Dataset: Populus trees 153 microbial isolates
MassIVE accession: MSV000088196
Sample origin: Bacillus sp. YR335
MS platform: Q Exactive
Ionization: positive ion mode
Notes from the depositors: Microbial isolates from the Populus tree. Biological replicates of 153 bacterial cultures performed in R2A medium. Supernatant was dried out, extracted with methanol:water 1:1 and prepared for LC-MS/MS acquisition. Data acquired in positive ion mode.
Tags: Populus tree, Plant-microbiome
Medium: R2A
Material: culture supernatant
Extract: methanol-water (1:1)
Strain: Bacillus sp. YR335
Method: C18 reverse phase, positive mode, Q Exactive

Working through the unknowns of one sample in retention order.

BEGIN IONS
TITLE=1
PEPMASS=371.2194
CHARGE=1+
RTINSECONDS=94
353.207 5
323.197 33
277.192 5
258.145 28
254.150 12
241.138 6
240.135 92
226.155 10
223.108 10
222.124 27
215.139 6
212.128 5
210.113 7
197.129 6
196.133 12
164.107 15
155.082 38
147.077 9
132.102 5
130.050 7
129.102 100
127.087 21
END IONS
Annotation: Fragments with one fitting formula: 164.107 C10H14NO+, 155.082 C7H11N2O2+, 147.077 C5H11N2O3+, 130.050 C5H8NO3+, 127.087 C6H11N2O+.

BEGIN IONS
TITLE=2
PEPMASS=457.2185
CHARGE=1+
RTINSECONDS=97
439.208 4
421.197 18 C21H29N2O7+ (loss of 2 H2O)
404.190 3
403.187 21 C21H27N2O6+ (loss of 3 H2O)
374.180 13
373.176 100 C20H25N2O5+ (loss of CH8O4)
327.171 4
311.160 7 C15H23N2O5+
297.145 7 C14H21N2O5+
295.166 12 C15H23N2O4+
280.118 4
214.086 4
210.113 17 C11H16NO3+
156.077 8
136.076 16 C8H10NO+
110.071 3
END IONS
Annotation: Likely formula C21H32N2O9 ([M+H]+, ion C21H33N2O9+). Class: Carboxylic acids and derivatives. A better scan would help confirm this.

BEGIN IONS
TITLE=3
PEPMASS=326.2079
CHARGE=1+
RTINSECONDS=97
326.208 52 precursor
230.159 8
229.155 100 C11H21N2O3+ (loss of C5H7NO)
213.124 7 C10H17N2O3+
211.144 37 C11H19N2O2+
209.129 8 C11H17N2O2+
209.092 5 C10H13N2O3+
195.113 6 C10H15N2O2+
184.153 6
183.149 90 C10H19N2O+
181.134 7 C10H17N2O+
181.097 5 C9H13N2O2+
153.139 7 C9H17N2+
126.055 7 C6H8NO2+
118.086 4
116.071 16 C5H10NO2+
END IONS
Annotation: [M+H]+ of C16H27N3O4; a weak lead is Pro-Pro-Ile, CCC(C)C(NC(=O)C1CCCN1C(=O)C1CCCN1)C(=O)O or something close to it. Class: Polypeptides.
Possible structures for C16H27N3O4 [M+H]+ (probability): Pro-Ile-Pro, CCC(C)C(NC(=O)C1CCCN1)C(=O)N1CCCC1C(=O)O: 0.20; Pro-Pro-Ile, CCC(C)C(NC(=O)C1CCCN1C(=O)C1CCCN1)C(=O)O: 0.11; Pro-Leu-Pro, CC(C)CC(NC(=O)C1CCCN1)C(=O)N1CCCC1C(=O)O: 0.08; Pro-Pro-Leu, CC(C)CC(NC(=O)C1CCCN1C(=O)C1CCCN1)C(=O)O: 0.05; something else: 0.56

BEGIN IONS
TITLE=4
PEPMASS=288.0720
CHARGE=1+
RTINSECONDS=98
242.066 10 C10H12NO6+ (loss of CH2O2)
229.082 8
225.059 4
224.056 47 C10H10NO5+ (loss of CH2O2 + H2O)
206.045 4 C10H8NO4+ (loss of CH6O4)
180.066 15 C9H10NO3+
178.050 5 C9H8NO3+
162.055 4 C9H8NO2+
158.045 6 C6H8NO4+
156.066 32 C7H10NO3+
148.061 13 C5H10NO4+
143.126 6
143.118 5
142.123 37
134.060 6 C8H8NO+
130.050 43 C5H8NO3+
129.110 14
128.107 100
126.092 4 C7H12NO+
124.040 5 C6H6NO2+
113.023 10 C5H5O3+
110.097 4 C7H12N+
END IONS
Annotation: Likely formula C11H13NO8 ([M+H]+, ion C11H14NO8+). Class: Carboxylic acids and derivatives.

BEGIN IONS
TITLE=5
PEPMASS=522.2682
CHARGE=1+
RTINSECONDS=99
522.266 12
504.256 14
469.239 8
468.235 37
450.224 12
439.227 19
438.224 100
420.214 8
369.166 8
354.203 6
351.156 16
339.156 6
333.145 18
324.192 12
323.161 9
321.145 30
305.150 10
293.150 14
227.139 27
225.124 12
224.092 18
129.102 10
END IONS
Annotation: No annotation.

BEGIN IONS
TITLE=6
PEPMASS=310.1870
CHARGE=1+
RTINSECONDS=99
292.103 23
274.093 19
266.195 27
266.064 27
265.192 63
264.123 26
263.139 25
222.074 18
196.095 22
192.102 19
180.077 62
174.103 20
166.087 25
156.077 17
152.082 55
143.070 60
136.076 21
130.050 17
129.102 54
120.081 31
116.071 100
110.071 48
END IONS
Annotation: Fragments with one fitting formula: 174.103 C10H12N3+, 156.077 C6H10N3O2+, 152.082 C7H10N3O+, 116.071 C5H10NO2+, 110.071 C5H8N3+. Commonly read as 110.071 (histidine immonium), though other structures fit.

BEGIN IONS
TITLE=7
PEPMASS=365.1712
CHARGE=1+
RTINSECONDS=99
365.171 15 precursor
348.164 14
347.161 100 C18H23N2O5+ (loss of H2O)
329.150 5 C18H21N2O4+ (loss of 2 H2O)
258.133 3
257.129 35 C15H17N2O2+
253.027 3
245.150 9 C11H21N2O4+
206.103 4
136.076 4
END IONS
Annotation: Likely formula C18H24N2O6 ([M+H]+, ion C18H25N2O6+).

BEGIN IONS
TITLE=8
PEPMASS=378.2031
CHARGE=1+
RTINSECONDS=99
378.203 8 precursor
315.064 3
297.054 3
280.138 11
279.134 100 C14H19N2O4+ (loss of C5H9NO)
235.145 5 C13H19N2O2+
197.129 15 C10H17N2O2+
182.082 4
169.134 18 C9H17N2O+
158.097 4
136.076 5 C8H10NO+
116.071 5 C5H10NO2+
END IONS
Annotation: [M+H]+ of C19H27N3O5; a weak lead is Val-Pro-Tyr, CC(C)C(N)C(=O)N1CCCC1C(=O)NC(Cc1ccc(O)cc1)C(=O)O or something close to it. Class: Carboxylic acids and derivatives.
Possible structures for C19H27N3O5 [M+H]+ (probability): Val-Pro-Tyr, CC(C)C(N)C(=O)N1CCCC1C(=O)NC(Cc1ccc(O)cc1)C(=O)O: 0.65; something else: 0.35

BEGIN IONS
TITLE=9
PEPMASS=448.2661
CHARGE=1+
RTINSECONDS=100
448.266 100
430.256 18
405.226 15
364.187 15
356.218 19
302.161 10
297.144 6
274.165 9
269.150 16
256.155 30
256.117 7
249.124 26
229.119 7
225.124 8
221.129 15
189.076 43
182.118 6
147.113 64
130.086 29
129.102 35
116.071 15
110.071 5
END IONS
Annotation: Neutral losses: H2O to 430.256. Fragments with one fitting formula: 147.113 C6H15N2O2+, 130.086 C6H12NO2+, 116.071 C5H10NO2+, 110.071 C5H8N3+. Tentative formulas, best first: C20H38N3O8+ (score 0.45, explains 83%).

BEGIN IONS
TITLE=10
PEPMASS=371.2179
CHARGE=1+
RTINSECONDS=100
323.197 43 C17H27N2O4+ (loss of CH4O2)
277.192 8 C16H25N2O2+ (loss of C2H6O4)
258.145 29
254.150 13
240.135 81
226.155 10
222.124 23
212.129 7 C11H18NO3+
210.113 10 C11H16NO3+
197.129 32 C10H17N2O2+
196.134 10 C11H18NO2+
164.107 21 C10H14NO+
155.082 40 C7H11N2O2+
148.061 38 C5H10NO4+
132.102 7 C6H14NO2+
130.050 16 C5H8NO3+
129.102 100
127.087 23 C6H11N2O+
126.092 17 C7H12NO+
116.071 9 C5H10NO2+
110.072 7
102.055 11 C4H8NO2+
END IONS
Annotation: Tentative composition C18H31N2O6+. This ion alone may not settle the call.

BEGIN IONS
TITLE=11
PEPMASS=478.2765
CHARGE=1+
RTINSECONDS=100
424.245 55 C21H34N3O6+ (loss of 3 H2O)
406.234 33 C21H32N3O5+ (loss of H8O4)
395.238 16
394.234 100 C20H32N3O5+ (loss of CH8O4)
376.224 12 C20H30N3O4+
325.176 21
315.192 22 C15H27N2O5+
307.166 29
297.181 44 C15H25N2O4+
295.166 12
289.155 32
279.171 41
279.135 22
277.155 95
261.160 20 C15H21N2O2+
251.140 13 C13H19N2O3+
249.160 81 C14H21N2O2+
229.155 18 C11H21N2O3+
216.124 28 C10H18NO4+
199.144 18 C10H19N2O2+
198.113 13 C10H16NO3+
171.149 15 C9H19N2O+
END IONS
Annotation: Likely formula C21H39N3O9 ([M+H]+, ion C21H40N3O9+).
Possible structures for C21H39N3O9 [M+H]+ (probability): CC(C)C(NC(=O)C(NC(=O)C(NCC(=O)C(O)C(O)C(O)CO)C(C)C)C(C)C)C(=O)O (in silico): 0.12; something else: 0.88

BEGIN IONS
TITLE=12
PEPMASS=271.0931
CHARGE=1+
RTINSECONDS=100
271.093 5 precursor
230.086 5
229.082 100 C9H13N2O5+ (loss of C2H2O)
183.077 18 C8H11N2O3+ (loss of C3H4O3)
139.087 11 C7H11N2O+
END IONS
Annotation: Likely formula C11H14N2O6 ([M+H]+, ion C11H15N2O6+).

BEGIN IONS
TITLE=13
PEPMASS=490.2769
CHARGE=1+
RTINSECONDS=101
453.243 7
436.245 11 C22H34N3O6+ (loss of 3 H2O)
407.237 7
406.234 35 C21H32N3O5+ (loss of CH8O4)
357.203 15 C17H29N2O6+
347.218 7 C16H31N2O6+
339.192 37 C17H27N2O5+
329.208 24 C16H29N2O5+
321.181 32
312.201 7
311.197 69 C16H27N2O4+
293.186 18 C16H25N2O3+
292.174 11
291.171 100
265.192 10 C15H25N2O2+
263.176 59 C15H23N2O2+
248.150 18 C11H22NO5+
230.139 26 C11H20NO4+
216.123 9 C10H18NO4+
213.160 9 C11H21N2O2+
198.113 11 C10H16NO3+
116.071 21 C5H10NO2+
END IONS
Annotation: Likely formula C22H39N3O9 ([M+H]+, ion C22H40N3O9+). A better scan would help confirm this.

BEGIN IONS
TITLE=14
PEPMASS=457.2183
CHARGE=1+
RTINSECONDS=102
421.197 13 C21H29N2O7+ (loss of 2 H2O)
404.190 3
403.187 19 C21H27N2O6+ (loss of 3 H2O)
374.180 13
373.176 100 C20H25N2O5+ (loss of CH8O4)
373.139 3
327.171 4
311.160 14 C15H23N2O5+
297.145 5 C14H21N2O5+
295.166 10 C15H23N2O4+
280.118 4
245.114 8 C10H17N2O5+
215.139 4
214.086 4
210.113 17 C11H16NO3+
208.061 3
156.077 5
136.076 13 C8H10NO+
129.102 4
END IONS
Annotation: Likely formula C21H32N2O9 ([M+H]+, ion C21H33N2O9+). A better scan would help confirm this.

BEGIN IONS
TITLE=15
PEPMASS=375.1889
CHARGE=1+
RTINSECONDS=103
375.188 100 precursor
357.177 8 C15H25N4O6+ (loss of H2O)
313.188 11 C14H25N4O4+ (loss of CH2O3)
295.177 10 C14H23N4O3+ (loss of CH4O4)
287.172 28 C12H23N4O4+ (loss of C3H4O3)
283.129 14 C13H19N2O5+ (loss of C2H8N2O2)
262.104 25 C9H16N3O6+
244.093 5 C9H14N3O5+
233.129 9 C13H17N2O2+
230.139 6 C11H20NO4+
227.139 5 C11H19N2O3+
225.124 6 C11H17N2O3+
189.076 7 C8H13O5+
174.087 7 C6H12N3O3+
160.079 6
156.077 5 C6H10N3O2+
136.076 5 C8H10NO+
129.102 16
126.092 7 C7H12NO+
120.081 5
116.071 6 C5H10NO2+
110.072 7 C5H8N3+
END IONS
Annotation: Tentative composition C15H27N4O7+.

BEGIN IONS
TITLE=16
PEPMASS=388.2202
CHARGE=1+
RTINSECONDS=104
388.220 98 precursor
323.981 5
323.197 7
290.155 8
289.151 100 C11H21N4O5+ (loss of C5H9NO)
275.192 4
274.188 51 C11H24N5O3+
271.141 12 C11H19N4O4+
257.161 7 C11H21N4O3+
254.114 6 C11H16N3O4+
236.103 6
211.108 6 C10H15N2O3+
175.119 23 C6H15N4O2+
140.082 5 C6H10N3O+
129.102 5
112.087 6 C5H10N3+
110.071 3
END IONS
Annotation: Likely formula C16H29N5O6 ([M+H]+, ion C16H30N5O6+).

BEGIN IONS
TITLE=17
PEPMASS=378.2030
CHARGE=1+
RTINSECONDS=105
378.202 8 precursor
297.054 13
280.138 9
279.134 100 C14H19N2O4+ (loss of C5H9NO)
242.139 3
235.144 3
221.060 9
197.129 14 C10H17N2O2+
196.076 4
189.076 7 C8H13O5+
182.081 4
169.134 18 C9H17N2O+
168.102 3
158.097 15 C11H12N+
157.061 5 C6H9N2O3+
136.076 5 C8H10NO+
129.102 5
110.071 3
END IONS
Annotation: [M+H]+ of C19H27N3O5; a weak lead is Val-Pro-Tyr, CC(C)C(N)C(=O)N1CCCC1C(=O)NC(Cc1ccc(O)cc1)C(=O)O or something close to it. Class: Carboxylic acids and derivatives.
Possible structures for C19H27N3O5 [M+H]+ (probability): Val-Pro-Tyr, CC(C)C(N)C(=O)N1CCCC1C(=O)NC(Cc1ccc(O)cc1)C(=O)O: 0.64; something else: 0.36

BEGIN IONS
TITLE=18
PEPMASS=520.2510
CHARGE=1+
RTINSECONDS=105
520.252 18 precursor
485.234 18
484.230 94 C22H34N3O9+ (loss of 2 H2O)
466.220 26 C22H32N3O8+ (loss of 3 H2O)
448.209 20 C22H30N3O7+ (loss of H8O4)
437.212 15
436.209 100 C21H30N3O7+ (loss of CH8O4)
375.156 6 C19H23N2O6+
358.198 12 C16H28N3O6+
339.156 12 C16H23N2O6+
325.140 7 C15H21N2O6+
317.114 16
309.182 8 C16H25N2O4+
289.119 6
279.134 6 C14H19N2O4+
232.118 8 C10H18NO5+
227.103 12 C10H15N2O4+
225.124 6 C11H17N2O3+
214.108 6 C10H16NO4+
136.076 10 C8H10NO+
129.102 20
110.071 6 C5H8N3+
END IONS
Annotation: Tentative composition C22H38N3O11+.

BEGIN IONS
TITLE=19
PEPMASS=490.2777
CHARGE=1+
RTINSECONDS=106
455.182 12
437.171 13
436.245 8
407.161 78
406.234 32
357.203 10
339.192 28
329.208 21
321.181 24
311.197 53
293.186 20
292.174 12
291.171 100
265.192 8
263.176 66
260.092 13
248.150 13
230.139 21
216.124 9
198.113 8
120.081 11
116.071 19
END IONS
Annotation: Fragments with one fitting formula: 116.071 C5H10NO2+.

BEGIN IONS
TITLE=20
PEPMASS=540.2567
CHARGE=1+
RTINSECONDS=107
522.245 4 C25H36N3O9+ (loss of H2O)
505.238 11
504.235 51 C25H34N3O8+ (loss of 2 H2O)
487.227 5
486.224 27 C25H32N3O7+ (loss of 3 H2O)
457.217 19
456.214 100 C24H30N3O6+ (loss of CH8O4)
405.166 5 C20H25N2O7+
378.203 8 C19H28N3O5+
341.151 8
313.155 6 C18H21N2O3+
311.140 5
295.166 11 C15H23N2O4+
280.118 5 C14H18NO5+
279.134 15 C14H19N2O4+
277.155 8 C15H21N2O3+
275.140 6 C15H19N2O3+
247.145 14 C14H19N2O2+
216.124 16 C10H18NO4+
215.139 4 C10H19N2O3+
180.102 5 C10H14NO2+
150.092 5 C9H12NO+
END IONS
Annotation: Tentative composition C25H38N3O10+.

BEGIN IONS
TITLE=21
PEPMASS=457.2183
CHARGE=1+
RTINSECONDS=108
439.208 3
421.198 15 C21H29N2O7+ (loss of 2 H2O)
404.191 3
403.187 21 C21H27N2O6+ (loss of 3 H2O)
374.180 13
373.177 100 C20H25N2O5+ (loss of CH8O4)
327.171 4
311.160 5 C15H23N2O5+
297.145 5 C14H21N2O5+
295.166 9 C15H23N2O4+
245.113 3
229.155 6 C11H21N2O3+
215.139 3
214.086 4
212.092 3
210.113 15 C11H16NO3+
197.129 3
162.092 3
136.076 12 C8H10NO+
129.102 6
END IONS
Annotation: Tentative composition C21H33N2O9+. A better scan would help confirm this.

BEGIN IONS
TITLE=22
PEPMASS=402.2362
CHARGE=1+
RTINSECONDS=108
402.236 73 precursor
289.207 9
289.151 6 C11H21N4O5+
288.204 100 C12H26N5O3+
271.177 5 C12H23N4O3+
271.141 6 C11H19N4O4+
254.114 3
243.134 4 C11H19N2O4+
229.155 6 C11H21N2O3+
228.124 8 C11H18NO4+
213.074 18 C8H11N3O4+•
200.128 5 C10H18NO3+
182.118 4
175.119 44 C6H15N4O2+
172.072 4 C6H10N3O3+
158.093 7 C6H12N3O2+
129.102 9
116.071 5 C5H10NO2+
112.087 3
110.071 6 C5H8N3+
END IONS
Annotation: Tentative composition C17H32N5O6+. A better scan would help confirm this.
